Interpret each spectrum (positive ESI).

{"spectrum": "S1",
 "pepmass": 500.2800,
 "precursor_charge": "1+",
 "data": [[62.0603, 37.0, "C2H8NO+"], [67.0544, 29.5, "C5H7+"], [81.0707, 34.2, "C6H9+"], [91.0540, 30.1, "C7H7+"], [93.0698, 32.9, "C7H9+"], [95.0855, 34.7, "C7H11+"], [107.0853, 28.6, "C8H11+"], [119.0868, 26.8], [359.2641, 35.4], [361.2732, 100.0, "C23H37O3+"]]}
Assignment: Tentative composition C25H43NO7P+. Confidence 0.65. Observed at 294 s.

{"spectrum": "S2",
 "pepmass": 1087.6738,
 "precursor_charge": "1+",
 "data": [[60.0811, 4.1, "C3H10N+"], [86.0964, 16.8, "C5H12N+"], [104.1069, 100.0, "C5H14NO+"], [105.1102, 5.6], [124.9998, 3.8], [184.0733, 82.0, "C5H15NO4P+"], [185.0768, 4.5], [520.3392, 6.2], [544.3391, 12.0], [568.3378, 4.6]]}
Assignment: Tentative composition C56H101N2O14P2+. Confidence 0.59. Observed at 303 s.

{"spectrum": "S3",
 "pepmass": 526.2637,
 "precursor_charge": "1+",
 "data": [[104.1068, 18.0], [184.0732, 22.7, "C9H12O4+•"], [191.1067, 45.5, "C12H15O2+"], [205.1223, 44.4, "C13H17O2+"], [245.1569, 15.7], [287.1994, 100.0, "C19H27O2+"], [288.2033, 25.3], [385.2740, 23.5, "C25H37O3+"], [387.2953, 16.6], [463.2354, 20.5, "C25H35O8+ loss of CH5NO2"]]}
Assignment: C26H40NO10+; most likely C26H36O10 as [M+NH4]+. No structure assigned. Confidence 0.88. Observed at 293 s.

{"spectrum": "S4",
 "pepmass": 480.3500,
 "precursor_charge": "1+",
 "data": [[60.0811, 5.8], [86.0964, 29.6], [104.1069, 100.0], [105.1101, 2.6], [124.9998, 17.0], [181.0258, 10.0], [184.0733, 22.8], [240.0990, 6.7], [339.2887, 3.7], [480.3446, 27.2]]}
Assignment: Small ions: 104.1069 C5H14NO+, 86.0964 C5H12N+, 60.0811 C3H10N+. Often a marker: 104.1069 (choline); isomers are possible. Formula: undetermined. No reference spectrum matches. Observed at 312 s.

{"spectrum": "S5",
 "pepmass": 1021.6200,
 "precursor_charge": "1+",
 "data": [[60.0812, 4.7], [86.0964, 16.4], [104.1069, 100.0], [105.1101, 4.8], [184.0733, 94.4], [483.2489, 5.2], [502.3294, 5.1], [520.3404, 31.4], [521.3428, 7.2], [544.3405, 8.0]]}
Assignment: Small ions: 104.1069 C5H14NO+, 86.0964 C5H12N+. Often a marker: 104.1069 (choline); isomers are possible. Formula: undetermined. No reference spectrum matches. Observed at 302 s.

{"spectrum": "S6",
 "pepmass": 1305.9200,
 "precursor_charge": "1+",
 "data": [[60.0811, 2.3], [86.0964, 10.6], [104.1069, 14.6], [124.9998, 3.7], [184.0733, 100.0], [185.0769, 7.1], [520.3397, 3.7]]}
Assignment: Small ions: 104.1069 C5H14NO+, 86.0964 C5H12N+. Formula: undetermined. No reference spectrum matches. Observed at 303 s.

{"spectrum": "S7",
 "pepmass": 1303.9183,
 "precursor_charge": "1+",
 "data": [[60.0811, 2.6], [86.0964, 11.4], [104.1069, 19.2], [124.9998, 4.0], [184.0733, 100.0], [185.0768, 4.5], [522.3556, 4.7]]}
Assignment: Small ions: 104.1069 C5H14NO+, 86.0964 C5H12N+. Often a marker: 104.1069 (choline); isomers are possible. Formula: undetermined. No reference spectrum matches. Observed at 312 s.

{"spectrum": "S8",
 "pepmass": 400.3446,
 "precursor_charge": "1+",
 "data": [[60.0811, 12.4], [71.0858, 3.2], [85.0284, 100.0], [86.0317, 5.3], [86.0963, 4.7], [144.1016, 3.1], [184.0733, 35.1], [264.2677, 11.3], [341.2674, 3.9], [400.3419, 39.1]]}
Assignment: Small ions: 85.0284 C4H5O2+, 60.0811 C3H10N+. Often a marker: 85.0284 (the acylcarnitine marker); isomers are possible. Formula: undetermined. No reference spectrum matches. Observed at 306 s.

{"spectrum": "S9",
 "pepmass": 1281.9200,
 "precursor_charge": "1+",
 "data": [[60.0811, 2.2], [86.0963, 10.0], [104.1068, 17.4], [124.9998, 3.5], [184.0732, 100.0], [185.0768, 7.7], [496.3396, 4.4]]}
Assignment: Small ions: 104.1068 C5H14NO+, 86.0963 C5H12N+. Often a marker: 104.1068 (choline); isomers are possible. Formula: undetermined. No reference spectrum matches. Observed at 307 s.

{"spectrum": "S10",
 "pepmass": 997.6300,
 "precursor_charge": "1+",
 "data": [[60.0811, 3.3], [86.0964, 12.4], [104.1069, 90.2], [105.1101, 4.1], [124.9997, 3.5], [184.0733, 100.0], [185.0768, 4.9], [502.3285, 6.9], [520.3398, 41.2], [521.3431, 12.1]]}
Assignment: Small ions: 104.1069 C5H14NO+, 86.0964 C5H12N+. Often a marker: 104.1069 (choline); isomers are possible. Formula: undetermined. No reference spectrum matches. Observed at 302 s.

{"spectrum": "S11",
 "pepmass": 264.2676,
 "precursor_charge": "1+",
 "data": [[57.0703, 36.5, "C4H9+"], [81.0705, 3.6, "C6H9+"], [82.0652, 16.3, "C5H8N+"], [93.0702, 5.5, "C7H9+"], [95.0864, 6.5, "C7H11+"], [109.1018, 5.1, "C8H13+"], [121.1019, 3.5, "C9H13+"], [209.1196, 5.0], [219.1753, 4.6], [264.2678, 100.0, "C18H34N+ (precursor)"]]}
Assignment: The ion is C18H34N+. This scan alone may not settle the call. Confidence 0.94. Observed at 289 s.

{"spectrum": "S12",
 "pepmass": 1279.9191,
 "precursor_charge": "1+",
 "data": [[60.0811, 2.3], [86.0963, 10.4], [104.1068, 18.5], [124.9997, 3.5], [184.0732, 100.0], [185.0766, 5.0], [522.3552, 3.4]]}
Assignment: Small ions: 104.1068 C5H14NO+, 86.0963 C5H12N+. Often a marker: 104.1068 (choline); isomers are possible. Formula: undetermined. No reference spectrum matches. Observed at 310 s.

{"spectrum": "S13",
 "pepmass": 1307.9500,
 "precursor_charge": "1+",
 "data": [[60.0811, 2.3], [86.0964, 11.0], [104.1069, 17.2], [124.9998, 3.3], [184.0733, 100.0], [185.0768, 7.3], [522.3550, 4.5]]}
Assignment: Small ions: 104.1069 C5H14NO+, 86.0964 C5H12N+. Often a marker: 104.1069 (choline); isomers are possible. Formula: undetermined. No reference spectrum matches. Observed at 311 s.

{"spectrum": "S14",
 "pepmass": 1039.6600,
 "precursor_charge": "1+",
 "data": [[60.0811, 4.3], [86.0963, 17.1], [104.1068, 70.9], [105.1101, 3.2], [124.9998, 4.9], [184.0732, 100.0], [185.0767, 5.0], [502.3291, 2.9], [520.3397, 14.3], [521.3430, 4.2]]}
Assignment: Small ions: 104.1068 C5H14NO+, 86.0963 C5H12N+. Often a marker: 104.1068 (choline); isomers are possible. Formula: undetermined. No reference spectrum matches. Observed at 300 s.

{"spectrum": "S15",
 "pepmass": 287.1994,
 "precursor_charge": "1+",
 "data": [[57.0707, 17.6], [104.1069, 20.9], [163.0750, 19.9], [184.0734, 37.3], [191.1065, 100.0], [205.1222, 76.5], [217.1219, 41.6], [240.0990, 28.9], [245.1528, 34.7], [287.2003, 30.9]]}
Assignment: Mass differences fit C3H6 to 245.1528. Small ions: 57.0707 C4H9+. Formula: undetermined. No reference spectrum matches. Observed at 292 s.

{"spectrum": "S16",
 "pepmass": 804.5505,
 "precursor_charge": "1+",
 "data": [[57.0703, 3.6], [81.0699, 3.6], [86.0964, 42.8, "C5H12N+"], [95.0854, 5.0, "C7H11+"], [124.9998, 4.9], [146.9817, 54.7, "C2H5NaO4P+"], [184.0733, 100.0], [621.4841, 13.8], [622.4874, 6.3], [745.4761, 3.9]]}
Assignment: Tentative composition C44H80NNaO8P+. Confidence 0.88. Observed at 300 s.

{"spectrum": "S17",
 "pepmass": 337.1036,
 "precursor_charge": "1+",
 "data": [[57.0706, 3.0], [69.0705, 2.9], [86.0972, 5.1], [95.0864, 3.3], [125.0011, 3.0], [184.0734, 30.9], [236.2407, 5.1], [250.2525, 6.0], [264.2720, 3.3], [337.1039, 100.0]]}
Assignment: Small ions: 95.0864 C7H11+, 86.0972 C5H12N+, 69.0705 C5H9+, 57.0706 C4H9+. Formula candidates: C15H17N2O7+ (score 0.08, explains 66%). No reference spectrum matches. Observed at 296 s.

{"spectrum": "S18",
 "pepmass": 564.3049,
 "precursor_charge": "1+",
 "data": [[86.0964, 17.8, "C5H12N+"], [104.1069, 100.0, "C5H14NO+"], [105.1115, 5.3], [146.9816, 15.1, "C2H5NaO4P+"], [184.0733, 5.9], [505.2325, 24.8, "C25H39NaO7P+ loss of C3H9N"], [506.2356, 7.8], [564.3014, 4.1, "C28H48NNaO7P+ (precursor)"]]}
Assignment: A weak lead: LPC 20:5, C28H48NO7P, [M+Na]+. Confidence 0.50. Observed at 294 s.

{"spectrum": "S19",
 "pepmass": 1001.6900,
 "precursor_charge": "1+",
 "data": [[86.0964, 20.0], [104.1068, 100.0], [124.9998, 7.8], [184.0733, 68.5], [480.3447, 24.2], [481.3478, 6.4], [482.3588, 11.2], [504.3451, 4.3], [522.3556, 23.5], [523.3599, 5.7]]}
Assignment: Small ions: 104.1068 C5H14NO+, 86.0964 C5H12N+. Often a marker: 104.1068 (choline); isomers are possible. Formula: undetermined. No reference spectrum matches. Observed at 311 s.

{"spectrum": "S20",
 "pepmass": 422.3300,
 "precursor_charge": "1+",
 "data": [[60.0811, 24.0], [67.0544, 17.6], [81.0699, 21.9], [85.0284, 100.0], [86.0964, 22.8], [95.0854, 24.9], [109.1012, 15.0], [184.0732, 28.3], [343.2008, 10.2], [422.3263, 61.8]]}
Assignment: Small ions: 109.1012 C8H13+, 95.0854 C7H11+, 86.0964 C5H12N+, 85.0284 C4H5O2+, 81.0699 C6H9+, 67.0544 C5H7+, 60.0811 C3H10N+. Often a marker: 85.0284 (the acylcarnitine marker); isomers are possible. Formula candidates: C22H48NO4S+ (score 0.17, explains 73%). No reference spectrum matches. Observed at 296 s.

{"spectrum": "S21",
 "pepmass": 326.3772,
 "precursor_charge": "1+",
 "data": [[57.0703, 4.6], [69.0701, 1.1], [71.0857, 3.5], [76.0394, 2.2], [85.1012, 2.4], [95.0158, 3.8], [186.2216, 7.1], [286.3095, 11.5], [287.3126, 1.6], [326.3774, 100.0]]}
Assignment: Small ions: 85.1012 C6H13+, 76.0394 C2H6NO2+, 71.0857 C5H11+, 69.0701 C5H9+, 57.0703 C4H9+. Formula: undetermined. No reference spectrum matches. Observed at 314 s.

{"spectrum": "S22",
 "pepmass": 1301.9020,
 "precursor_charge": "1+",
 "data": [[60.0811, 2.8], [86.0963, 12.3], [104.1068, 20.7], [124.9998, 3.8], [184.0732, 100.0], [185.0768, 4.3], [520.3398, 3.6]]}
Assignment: Small ions: 104.1068 C5H14NO+, 86.0963 C5H12N+. Often a marker: 104.1068 (choline); isomers are possible. Formula: undetermined. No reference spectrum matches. Observed at 301 s.

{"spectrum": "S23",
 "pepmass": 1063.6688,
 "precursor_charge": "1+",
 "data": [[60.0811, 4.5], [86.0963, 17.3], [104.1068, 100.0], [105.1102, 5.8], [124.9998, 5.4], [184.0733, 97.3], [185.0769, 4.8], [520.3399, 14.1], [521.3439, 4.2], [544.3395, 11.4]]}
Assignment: Small ions: 104.1068 C5H14NO+, 86.0963 C5H12N+. Often a marker: 104.1068 (choline); isomers are possible. Formula: undetermined. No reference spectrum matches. Observed at 302 s.

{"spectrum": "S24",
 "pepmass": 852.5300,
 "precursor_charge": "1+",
 "data": [[86.0964, 27.1, "C5H12N+"], [104.1068, 83.6, "C5H14NO+"], [105.1108, 3.1], [146.9829, 8.2], [184.0734, 100.0], [185.0788, 5.5], [337.2773, 4.2], [483.2496, 24.7], [484.2581, 4.8], [542.3228, 27.5]]}
Assignment: Tentative composition C44H80NNaO11P+. This scan alone may not settle the call. Confidence 0.74. Observed at 301 s.

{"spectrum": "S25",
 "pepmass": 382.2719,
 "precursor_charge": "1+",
 "data": [[81.0699, 28.7, "C6H9+"], [83.0855, 19.7, "C6H11+"], [95.0854, 32.9, "C7H11+"], [109.1022, 16.3], [184.0733, 28.5, "C5H15NO4P+"], [265.2712, 35.5], [266.2836, 100.0], [267.2872, 22.7], [284.2935, 99.4, "C18H38NO+ loss of H3PO4"], [285.2975, 24.1]]}
Assignment: Probably SPBP 18:0;O2, C18H40NO5P, as [M+H]+. Confidence 0.89. Observed at 294 s.

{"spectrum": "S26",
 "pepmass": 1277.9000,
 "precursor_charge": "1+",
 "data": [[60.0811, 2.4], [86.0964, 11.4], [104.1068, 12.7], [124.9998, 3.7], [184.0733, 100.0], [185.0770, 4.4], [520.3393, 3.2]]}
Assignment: Small ions: 104.1068 C5H14NO+, 86.0964 C5H12N+. Formula: undetermined. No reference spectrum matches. Observed at 300 s.

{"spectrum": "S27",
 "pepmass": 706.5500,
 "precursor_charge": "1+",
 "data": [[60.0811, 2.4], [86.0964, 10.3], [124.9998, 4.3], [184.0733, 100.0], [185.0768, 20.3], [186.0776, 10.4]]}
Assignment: Small ions: 86.0964 C5H12N+. Formula candidates: C37H77N3O7P+ (score 0.14, explains 95%). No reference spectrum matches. Observed at 317 s.

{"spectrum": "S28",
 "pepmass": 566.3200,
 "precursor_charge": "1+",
 "data": [[60.0811, 3.1], [86.0964, 21.2, "C5H12N+"], [104.1069, 100.0, "C5H14NO+"], [105.1102, 3.9], [124.9996, 3.5], [146.9817, 15.0, "C2H5NaO4P+"], [184.0733, 47.6], [507.2479, 14.2, "C25H41NaO7P+ loss of C3H9N"], [508.2523, 4.9], [566.3226, 2.7, "C28H50NNaO7P+ (precursor)"]]}
Assignment: C28H50NNaO7P+; most likely C28H50NO7P as [M+Na]+. No structure assigned. Class: Glycerophospholipids. Confidence 0.97. Observed at 304 s.

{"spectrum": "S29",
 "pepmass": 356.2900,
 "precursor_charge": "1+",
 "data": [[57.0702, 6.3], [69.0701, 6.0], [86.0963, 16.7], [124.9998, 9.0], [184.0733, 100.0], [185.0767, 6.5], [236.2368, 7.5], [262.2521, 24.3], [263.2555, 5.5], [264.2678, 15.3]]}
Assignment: Small ions: 86.0963 C5H12N+, 69.0701 C5H9+, 57.0702 C4H9+. Formula: undetermined. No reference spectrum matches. Observed at 315 s.

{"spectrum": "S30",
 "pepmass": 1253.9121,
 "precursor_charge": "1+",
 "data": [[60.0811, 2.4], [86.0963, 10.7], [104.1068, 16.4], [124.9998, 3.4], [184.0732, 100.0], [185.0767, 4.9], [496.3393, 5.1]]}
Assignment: Small ions: 104.1068 C5H14NO+, 86.0963 C5H12N+. Often a marker: 104.1068 (choline); isomers are possible. Formula: undetermined. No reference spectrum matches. Observed at 305 s.

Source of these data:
Organism: Homo sapiens
Mass spectrometer: Q Exactive
Study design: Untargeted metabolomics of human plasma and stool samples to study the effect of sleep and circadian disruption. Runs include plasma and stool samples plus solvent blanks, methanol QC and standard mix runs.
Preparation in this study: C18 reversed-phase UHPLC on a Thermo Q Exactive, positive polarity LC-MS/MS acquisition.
Method: C18 RP-UHPLC, positive mode, Q Exactive
Material: blood plasma
Project: ONR HumanStudy
Keywords: Sleep
